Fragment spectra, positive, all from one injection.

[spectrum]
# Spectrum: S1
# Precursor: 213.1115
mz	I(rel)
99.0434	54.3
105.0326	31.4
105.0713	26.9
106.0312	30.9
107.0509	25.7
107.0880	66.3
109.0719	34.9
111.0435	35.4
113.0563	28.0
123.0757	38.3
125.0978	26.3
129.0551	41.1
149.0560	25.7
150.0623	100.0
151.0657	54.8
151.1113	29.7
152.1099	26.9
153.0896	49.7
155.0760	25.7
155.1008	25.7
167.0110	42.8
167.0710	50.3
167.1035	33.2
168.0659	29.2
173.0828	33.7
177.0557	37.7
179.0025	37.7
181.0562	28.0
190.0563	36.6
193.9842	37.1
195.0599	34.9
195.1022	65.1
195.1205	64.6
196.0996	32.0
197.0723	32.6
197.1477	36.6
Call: Ion formula probably C11H17O4+. This scan alone may not settle the call. Much of the strong signal is not assigned to this ion. Eluted at 107 s.

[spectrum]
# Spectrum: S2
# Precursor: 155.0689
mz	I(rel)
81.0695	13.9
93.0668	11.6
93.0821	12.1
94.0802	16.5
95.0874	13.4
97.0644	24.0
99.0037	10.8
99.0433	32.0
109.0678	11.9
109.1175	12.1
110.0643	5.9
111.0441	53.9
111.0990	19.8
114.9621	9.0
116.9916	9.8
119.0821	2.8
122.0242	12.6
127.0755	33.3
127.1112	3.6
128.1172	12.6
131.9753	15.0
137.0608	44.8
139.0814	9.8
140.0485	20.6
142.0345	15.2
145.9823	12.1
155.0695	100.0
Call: Small ions: 81.0695 C6H9+. Eluted at 108 s.

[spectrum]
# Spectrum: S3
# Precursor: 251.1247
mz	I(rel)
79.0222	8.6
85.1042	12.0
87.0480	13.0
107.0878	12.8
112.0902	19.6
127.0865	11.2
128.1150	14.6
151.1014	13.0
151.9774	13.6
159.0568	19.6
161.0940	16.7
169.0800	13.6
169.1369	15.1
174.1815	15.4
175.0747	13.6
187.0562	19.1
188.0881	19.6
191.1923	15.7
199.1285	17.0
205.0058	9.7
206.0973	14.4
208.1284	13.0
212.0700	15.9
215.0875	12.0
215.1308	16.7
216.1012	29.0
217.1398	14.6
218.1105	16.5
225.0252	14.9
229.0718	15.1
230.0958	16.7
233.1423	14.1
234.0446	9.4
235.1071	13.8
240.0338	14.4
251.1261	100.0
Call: Ion formula probably C12H20NaO4+. This scan alone may not settle the call. Much of the strong signal is not assigned to this ion. Eluted at 108 s.

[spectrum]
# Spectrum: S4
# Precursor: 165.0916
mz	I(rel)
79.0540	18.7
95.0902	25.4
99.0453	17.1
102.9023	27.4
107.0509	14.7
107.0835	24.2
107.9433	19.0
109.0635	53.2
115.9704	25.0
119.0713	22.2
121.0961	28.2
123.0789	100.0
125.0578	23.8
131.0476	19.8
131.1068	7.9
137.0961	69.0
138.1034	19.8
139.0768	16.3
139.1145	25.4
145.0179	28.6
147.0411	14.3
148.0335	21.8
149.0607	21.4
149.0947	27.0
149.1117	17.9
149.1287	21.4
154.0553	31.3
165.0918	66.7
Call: C10H13O2+; most likely C10H12O2 as [M+H]+. No structure assigned. Much of the strong signal is not assigned to this ion. Eluted at 112 s.

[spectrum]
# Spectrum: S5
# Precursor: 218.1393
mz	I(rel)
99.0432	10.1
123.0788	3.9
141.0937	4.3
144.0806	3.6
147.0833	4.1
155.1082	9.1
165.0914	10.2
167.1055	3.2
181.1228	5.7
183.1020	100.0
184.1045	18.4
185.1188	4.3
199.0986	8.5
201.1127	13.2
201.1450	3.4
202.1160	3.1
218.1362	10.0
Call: The ion is C10H20NO4+. This scan alone may not settle the call. Eluted at 113 s.
Peaks:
99.0432: C5H7O2+ loss of C5H13NO2
165.0914: C10H13O2+ loss of 2 H2O + NH3
183.1020: C10H15O3+ loss of H2O + NH3
201.1127: C10H17O4+ loss of NH3
218.1362: C10H20NO4+ (precursor)

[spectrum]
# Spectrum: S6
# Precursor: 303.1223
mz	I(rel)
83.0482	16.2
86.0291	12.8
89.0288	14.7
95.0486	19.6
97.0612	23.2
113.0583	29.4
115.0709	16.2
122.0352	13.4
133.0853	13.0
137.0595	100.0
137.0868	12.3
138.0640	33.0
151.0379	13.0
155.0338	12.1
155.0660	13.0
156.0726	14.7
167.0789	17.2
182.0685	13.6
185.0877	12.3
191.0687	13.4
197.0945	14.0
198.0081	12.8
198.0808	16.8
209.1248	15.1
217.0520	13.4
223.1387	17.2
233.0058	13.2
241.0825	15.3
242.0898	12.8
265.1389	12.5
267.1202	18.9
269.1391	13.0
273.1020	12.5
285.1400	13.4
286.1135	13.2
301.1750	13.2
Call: The ion is C17H19O5+. This scan alone may not settle the call. Much of the strong signal is not assigned to this ion. Eluted at 117 s.

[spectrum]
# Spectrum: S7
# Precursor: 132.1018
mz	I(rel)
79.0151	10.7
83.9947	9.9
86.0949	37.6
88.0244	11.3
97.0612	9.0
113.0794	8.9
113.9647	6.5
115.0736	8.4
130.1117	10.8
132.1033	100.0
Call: The ion is C6H14NO2+. Eluted at 118 s.

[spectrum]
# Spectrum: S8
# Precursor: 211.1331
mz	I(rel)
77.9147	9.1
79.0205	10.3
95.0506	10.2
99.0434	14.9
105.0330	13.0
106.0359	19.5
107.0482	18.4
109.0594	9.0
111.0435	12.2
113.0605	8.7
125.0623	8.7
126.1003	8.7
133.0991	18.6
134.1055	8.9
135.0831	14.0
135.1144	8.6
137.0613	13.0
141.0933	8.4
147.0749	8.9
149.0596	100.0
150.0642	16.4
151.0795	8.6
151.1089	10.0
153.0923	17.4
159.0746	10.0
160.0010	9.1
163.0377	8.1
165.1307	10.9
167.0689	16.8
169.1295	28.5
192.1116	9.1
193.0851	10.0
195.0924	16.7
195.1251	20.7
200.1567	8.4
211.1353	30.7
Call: The ion is C12H19O3+. Eluted at 125 s.

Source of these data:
Organism: Homo sapiens
Instrument: maXis
Preparation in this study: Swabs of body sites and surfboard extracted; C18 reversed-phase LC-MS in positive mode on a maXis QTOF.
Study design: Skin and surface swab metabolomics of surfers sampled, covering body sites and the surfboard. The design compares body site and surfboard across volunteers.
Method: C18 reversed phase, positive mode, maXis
Material: skin swab: Eye
Study: Surferbiome Ireland
Repository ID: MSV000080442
